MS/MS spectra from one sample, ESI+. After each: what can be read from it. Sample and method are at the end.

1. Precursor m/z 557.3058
313.272 100 C19H37O3+
239.235 41 C16H31O+
331.282 41 C19H39O4+
332.287 18
314.274 17
257.248 14 C16H33O2+
240.238 13
315.286 8 C19H39O3+
465.255 6 C22H41O8S+ (C3H8O3 lost)
209.009 6
540.292 6
333.290 5
554.256 4
466.249 4
519.719 4
221.226 4
300.125 4
539.292 4
313.207 3
554.312 3
194.918 3
95.083 3
187.175 3
237.226 3
222.230 3
224.742 3
419.146 3
540.336 3
What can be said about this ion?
Likely formula C25H48O11S ([M+H]+, ion C25H49O11S+). Class: Glycerolipids. This scan alone may not settle the call. Estimated probability 0.92. Retention 294 s.

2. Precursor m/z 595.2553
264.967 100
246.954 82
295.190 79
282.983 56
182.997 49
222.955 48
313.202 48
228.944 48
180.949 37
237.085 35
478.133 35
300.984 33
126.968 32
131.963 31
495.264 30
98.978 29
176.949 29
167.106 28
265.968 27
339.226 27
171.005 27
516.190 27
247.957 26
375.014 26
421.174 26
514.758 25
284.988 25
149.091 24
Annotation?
Ion formula probably C25H48KO11S+. This ion alone may not settle the call. Retention 298 s.

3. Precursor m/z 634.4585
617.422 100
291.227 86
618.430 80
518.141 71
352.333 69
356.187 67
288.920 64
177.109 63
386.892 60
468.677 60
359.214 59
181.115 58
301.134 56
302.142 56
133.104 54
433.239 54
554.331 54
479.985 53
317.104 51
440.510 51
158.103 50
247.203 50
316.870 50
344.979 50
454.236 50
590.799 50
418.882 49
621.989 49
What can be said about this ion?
Ion formula probably C33H64NO10+. This scan alone may not settle the call. Some main peaks are unassigned, so the spectrum may be mixed. Retention 377 s.

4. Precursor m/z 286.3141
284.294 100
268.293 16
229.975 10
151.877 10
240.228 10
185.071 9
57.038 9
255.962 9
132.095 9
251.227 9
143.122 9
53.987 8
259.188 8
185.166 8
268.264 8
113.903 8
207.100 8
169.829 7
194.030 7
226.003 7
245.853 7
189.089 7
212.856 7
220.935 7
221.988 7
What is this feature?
Ion formula C18H40NO+; adduct and structure open. This scan alone may not settle the call. Retention 536 s.

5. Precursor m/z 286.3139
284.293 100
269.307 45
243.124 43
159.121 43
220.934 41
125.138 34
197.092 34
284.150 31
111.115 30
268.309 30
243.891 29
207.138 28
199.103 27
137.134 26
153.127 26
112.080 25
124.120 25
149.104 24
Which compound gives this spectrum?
Ion formula probably C18H40NO+. This scan alone may not settle the call. Retention 543 s.

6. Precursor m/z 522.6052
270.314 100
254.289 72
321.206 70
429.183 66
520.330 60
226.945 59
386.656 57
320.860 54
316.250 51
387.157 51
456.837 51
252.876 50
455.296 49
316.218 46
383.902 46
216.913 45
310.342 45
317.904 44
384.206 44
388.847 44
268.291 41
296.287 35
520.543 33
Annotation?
Reads as inorganic or metal-containing ion. This scan alone may not settle the call. Estimated probability 0.59. Retention 749 s.

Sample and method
Species: Cyanobacteria
Instrument: maXis
Preparation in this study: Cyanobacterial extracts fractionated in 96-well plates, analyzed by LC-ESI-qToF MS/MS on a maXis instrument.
Method: LC-ESI-qToF MS/MS, maXis
Title: Cyanobacteria
Repository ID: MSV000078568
